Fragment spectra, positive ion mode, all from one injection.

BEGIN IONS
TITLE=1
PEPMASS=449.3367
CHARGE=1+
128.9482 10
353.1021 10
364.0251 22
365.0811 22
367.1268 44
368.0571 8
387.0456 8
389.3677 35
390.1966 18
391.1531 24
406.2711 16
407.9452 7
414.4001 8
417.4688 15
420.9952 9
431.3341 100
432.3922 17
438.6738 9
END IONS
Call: Best ion formula, uncertain: C26H45N2O4+. This scan alone may not settle the call. Some main peaks are unassigned, so the spectrum may be mixed. Observed at 814 s.

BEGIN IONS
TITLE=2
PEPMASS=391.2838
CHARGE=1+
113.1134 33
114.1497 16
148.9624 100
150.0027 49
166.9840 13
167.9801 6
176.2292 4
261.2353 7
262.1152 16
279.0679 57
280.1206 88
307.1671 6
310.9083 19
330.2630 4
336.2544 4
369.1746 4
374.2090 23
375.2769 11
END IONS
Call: Best ion formula, uncertain: C24H39O4+. This scan alone may not settle the call. Some main peaks are unassigned, so the spectrum may be mixed. Observed at 815 s.

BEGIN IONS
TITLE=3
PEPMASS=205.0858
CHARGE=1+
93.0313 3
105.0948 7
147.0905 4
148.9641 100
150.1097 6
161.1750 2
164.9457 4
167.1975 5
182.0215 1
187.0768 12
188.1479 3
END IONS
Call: Best ion formula, uncertain: C12H13O3+. This scan alone may not settle the call. Some main peaks are unassigned, so the spectrum may be mixed. Observed at 818 s.

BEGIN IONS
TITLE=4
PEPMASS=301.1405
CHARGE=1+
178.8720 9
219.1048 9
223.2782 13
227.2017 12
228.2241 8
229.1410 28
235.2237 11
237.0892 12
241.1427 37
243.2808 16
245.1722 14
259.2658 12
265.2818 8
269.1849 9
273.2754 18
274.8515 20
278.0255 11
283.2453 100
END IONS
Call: Best ion formula, uncertain: C16H22NaO4+. Observed at 820 s.

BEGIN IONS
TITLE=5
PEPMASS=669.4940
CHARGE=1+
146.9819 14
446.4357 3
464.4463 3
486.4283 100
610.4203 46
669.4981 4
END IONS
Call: A weak lead: SM 30:1;O2, C35H71N2O6P, [M+Na]+. Observed at 820 s.
Peak assignments: 146.9819: C2H5NaO4P+; 610.4203: C32H62NNaO6P+; 669.4981: C35H71N2NaO6P+ (precursor)

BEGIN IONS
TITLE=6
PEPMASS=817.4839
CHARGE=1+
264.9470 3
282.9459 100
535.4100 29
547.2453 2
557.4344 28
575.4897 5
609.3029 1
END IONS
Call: Best ion formula, uncertain: C40H75NaO13P+. This scan alone may not settle the call. Observed at 831 s.
Peak assignments: 282.9459: C4H5NaO11P+; 535.4100: C29H60O6P+; 575.4897: C33H67O7+

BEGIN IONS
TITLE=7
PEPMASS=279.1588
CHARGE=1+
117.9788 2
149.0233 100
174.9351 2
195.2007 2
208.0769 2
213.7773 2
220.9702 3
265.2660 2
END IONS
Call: C16H23O4+; most likely C16H22O4 as [M+H]+. No structure assigned. Class: Benzene and substituted derivatives. Observed at 833 s.
Peak assignments: 149.0233: C8H5O3+
Chance of each structure for C16H22O4 [M+H]+: Dibutyl phthalate, CCCCOC(=O)c1ccccc1C(=O)OCCCC (0.29); Diisobutyl phthalate, CC(C)COC(=O)c1ccccc1C(=O)OCC(C)C (0.07); Octyl hydrogen phthalate, CCCCCCCCOC(=O)c1ccccc1C(=O)O (0.05); something else (0.59)

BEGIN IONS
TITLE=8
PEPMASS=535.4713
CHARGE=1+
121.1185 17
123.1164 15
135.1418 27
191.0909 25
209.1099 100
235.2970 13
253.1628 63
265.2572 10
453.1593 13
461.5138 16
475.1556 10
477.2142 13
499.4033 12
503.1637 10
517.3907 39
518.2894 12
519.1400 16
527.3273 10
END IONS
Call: Composition C34H63O4+; not identified further. This scan alone may not settle the call. Observed at 840 s.

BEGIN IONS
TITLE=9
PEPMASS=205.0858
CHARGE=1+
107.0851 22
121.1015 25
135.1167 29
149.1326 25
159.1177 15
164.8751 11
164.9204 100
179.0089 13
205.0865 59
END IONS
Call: Composition C12H13O3+; not identified further. This scan alone may not settle the call. Observed at 841 s.

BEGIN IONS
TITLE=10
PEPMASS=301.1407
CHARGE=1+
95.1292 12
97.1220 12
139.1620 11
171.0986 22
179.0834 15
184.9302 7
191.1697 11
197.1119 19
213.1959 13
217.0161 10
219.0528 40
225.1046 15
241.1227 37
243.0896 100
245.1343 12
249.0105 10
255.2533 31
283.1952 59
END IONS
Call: Composition C16H22NaO4+; not identified further. This ion alone may not settle the call. Observed at 850 s.

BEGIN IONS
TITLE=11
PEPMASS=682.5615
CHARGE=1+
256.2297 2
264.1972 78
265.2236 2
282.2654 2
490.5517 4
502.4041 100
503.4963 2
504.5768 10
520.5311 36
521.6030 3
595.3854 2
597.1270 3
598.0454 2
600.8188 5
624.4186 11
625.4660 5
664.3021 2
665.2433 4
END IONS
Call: Best ion formula, uncertain: C40H76NO7+. This scan alone may not settle the call. Observed at 863 s.

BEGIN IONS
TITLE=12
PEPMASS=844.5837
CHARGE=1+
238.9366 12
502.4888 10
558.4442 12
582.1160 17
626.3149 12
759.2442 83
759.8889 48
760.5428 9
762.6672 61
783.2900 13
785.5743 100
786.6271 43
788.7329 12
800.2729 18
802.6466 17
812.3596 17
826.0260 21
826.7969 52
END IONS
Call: A weak lead: PE 44:8, C49H82NO8P, [M+H]+. Some main peaks are unassigned, so the spectrum may be mixed. Observed at 866 s.

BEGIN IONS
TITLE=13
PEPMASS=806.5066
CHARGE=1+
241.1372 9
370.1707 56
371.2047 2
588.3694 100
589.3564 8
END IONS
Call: C48H69N3NaO6+; most likely C48H69N3O6 as [M+Na]+. No structure assigned. Class: Benzene and substituted derivatives. This scan alone may not settle the call. Observed at 867 s.
Peak assignments: 370.1707: C29H22+•; 588.3694: C37H50NO5+
Chance of each structure for C48H69N3O6 [M+Na]+: Irganox 3114, CC(C)(C)c1cc(Cn2c(=O)n(Cc3cc(C(C)(C)C)c(O)c(C(C)(C)C)c3)c(=O)n(Cc3cc(C(C)(C)C)c(O)c(C(C)(C)C)c3)c2=O)cc(C(C)(C)C)c1O (0.30); something else (0.70)

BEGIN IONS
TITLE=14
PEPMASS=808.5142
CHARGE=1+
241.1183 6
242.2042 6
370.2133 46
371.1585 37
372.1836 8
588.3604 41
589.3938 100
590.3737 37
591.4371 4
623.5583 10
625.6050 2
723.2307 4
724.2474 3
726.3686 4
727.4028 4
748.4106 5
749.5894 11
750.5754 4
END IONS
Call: Best ion formula, uncertain: C48H69N3NaO6+. What was isolated is the M+2 isotope of that ion. Observed at 874 s.

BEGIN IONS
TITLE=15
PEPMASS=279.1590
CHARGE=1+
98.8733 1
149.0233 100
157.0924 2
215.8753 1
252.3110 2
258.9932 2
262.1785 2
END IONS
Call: C16H23O4+; most likely C16H22O4 as [M+H]+. No structure assigned. Class: Benzene and substituted derivatives. Observed at 876 s.
Peak assignments: 149.0233: C8H5O3+
Chance of each structure for C16H22O4 [M+H]+: Dibutyl phthalate, CCCCOC(=O)c1ccccc1C(=O)OCCCC (0.29); Diisobutyl phthalate, CC(C)COC(=O)c1ccccc1C(=O)OCC(C)C (0.07); Octyl hydrogen phthalate, CCCCCCCCOC(=O)c1ccccc1C(=O)O (0.05); something else (0.59)

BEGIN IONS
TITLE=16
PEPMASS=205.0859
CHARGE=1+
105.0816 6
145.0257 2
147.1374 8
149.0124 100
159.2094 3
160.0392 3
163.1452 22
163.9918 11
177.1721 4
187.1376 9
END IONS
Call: Best ion formula, uncertain: C12H13O3+. This scan alone may not settle the call. Some main peaks are unassigned, so the spectrum may be mixed. Observed at 880 s.

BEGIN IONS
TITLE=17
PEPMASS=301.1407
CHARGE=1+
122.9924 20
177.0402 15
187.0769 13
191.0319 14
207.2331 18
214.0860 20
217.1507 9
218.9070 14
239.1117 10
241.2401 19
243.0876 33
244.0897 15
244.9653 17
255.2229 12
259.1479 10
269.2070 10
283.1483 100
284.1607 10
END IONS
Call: Best ion formula, uncertain: C16H22NaO4+. This scan alone may not settle the call. Some main peaks are unassigned, so the spectrum may be mixed. Observed at 884 s.

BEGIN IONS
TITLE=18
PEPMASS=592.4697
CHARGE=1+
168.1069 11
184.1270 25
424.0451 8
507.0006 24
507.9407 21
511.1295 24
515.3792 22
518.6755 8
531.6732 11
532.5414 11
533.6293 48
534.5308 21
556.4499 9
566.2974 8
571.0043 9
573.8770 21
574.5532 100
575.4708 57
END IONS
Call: Composition C32H67NO6P+; not identified further. This scan alone may not settle the call. Some main peaks are unassigned, so the spectrum may be mixed. Observed at 886 s.

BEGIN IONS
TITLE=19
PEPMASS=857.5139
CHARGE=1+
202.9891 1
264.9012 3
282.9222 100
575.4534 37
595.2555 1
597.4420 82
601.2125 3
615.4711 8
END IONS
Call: Best ion formula, uncertain: C43H79NaO13P+. This scan alone may not settle the call. Observed at 917 s.
Peak assignments: 575.4534: C32H63O8+; 597.4420: C36H63NaO3P+; 615.4711: C33H69NaO6P+

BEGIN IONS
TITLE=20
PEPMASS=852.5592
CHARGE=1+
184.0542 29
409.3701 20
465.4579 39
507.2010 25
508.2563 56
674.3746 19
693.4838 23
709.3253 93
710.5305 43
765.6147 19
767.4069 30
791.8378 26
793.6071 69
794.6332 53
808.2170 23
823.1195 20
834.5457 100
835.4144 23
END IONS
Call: Best ion formula, uncertain: C48H79NNaO10+. This ion alone may not settle the call. Some main peaks are unassigned, so the spectrum may be mixed. Observed at 920 s.

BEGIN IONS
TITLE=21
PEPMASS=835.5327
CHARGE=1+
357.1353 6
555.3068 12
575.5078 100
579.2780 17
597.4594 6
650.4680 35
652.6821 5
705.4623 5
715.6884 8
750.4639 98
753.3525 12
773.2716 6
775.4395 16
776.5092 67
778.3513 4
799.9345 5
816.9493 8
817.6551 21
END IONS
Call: Best ion formula, uncertain: C43H80O13P+. This scan alone may not settle the call. Observed at 921 s.

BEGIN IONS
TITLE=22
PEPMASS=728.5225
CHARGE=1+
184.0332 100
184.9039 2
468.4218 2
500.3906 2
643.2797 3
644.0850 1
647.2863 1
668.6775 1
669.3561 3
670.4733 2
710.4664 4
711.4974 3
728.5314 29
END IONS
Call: Best ion formula, uncertain: C40H75NO8P+. This scan alone may not settle the call. Observed at 932 s.

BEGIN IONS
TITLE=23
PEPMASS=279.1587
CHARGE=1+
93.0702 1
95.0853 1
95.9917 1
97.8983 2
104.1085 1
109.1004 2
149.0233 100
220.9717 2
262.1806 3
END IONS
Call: C16H23O4+; most likely C16H22O4 as [M+H]+. No structure assigned. Class: Benzene and substituted derivatives. Observed at 935 s.
Peak assignments: 149.0233: C8H5O3+
Chance of each structure for C16H22O4 [M+H]+: Dibutyl phthalate, CCCCOC(=O)c1ccccc1C(=O)OCCCC (0.30); Diisobutyl phthalate, CC(C)COC(=O)c1ccccc1C(=O)OCC(C)C (0.11); MEHP, CCCCC(CC)COC(=O)c1ccccc1C(=O)O (0.08); Octyl hydrogen phthalate, CCCCCCCCOC(=O)c1ccccc1C(=O)O (0.05); something else (0.46)

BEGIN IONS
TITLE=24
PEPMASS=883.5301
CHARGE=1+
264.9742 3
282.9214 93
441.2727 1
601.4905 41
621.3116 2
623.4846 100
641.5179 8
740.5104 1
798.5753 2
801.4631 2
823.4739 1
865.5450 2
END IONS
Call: Best ion formula, uncertain: C47H80O13P+. This scan alone may not settle the call. Observed at 937 s.

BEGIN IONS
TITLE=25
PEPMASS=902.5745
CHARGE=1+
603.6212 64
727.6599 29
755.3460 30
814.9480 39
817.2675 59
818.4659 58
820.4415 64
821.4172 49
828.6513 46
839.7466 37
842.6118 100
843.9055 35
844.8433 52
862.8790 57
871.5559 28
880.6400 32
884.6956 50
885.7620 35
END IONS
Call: Composition C47H85NO13P+; not identified further. This ion alone may not settle the call. Some main peaks are unassigned, so the spectrum may be mixed. Observed at 945 s.

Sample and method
Organism or sample type: Homo sapiens
Instrument: LTQ Velos ETD
Study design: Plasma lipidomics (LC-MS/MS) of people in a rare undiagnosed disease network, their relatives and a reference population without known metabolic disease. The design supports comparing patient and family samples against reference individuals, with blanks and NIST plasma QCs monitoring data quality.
Run details: material: blood plasma; method: LC-MS/MS lipidomics positive mode; clinical group: undiagnosed disease network participant (proband or relative)
Dataset: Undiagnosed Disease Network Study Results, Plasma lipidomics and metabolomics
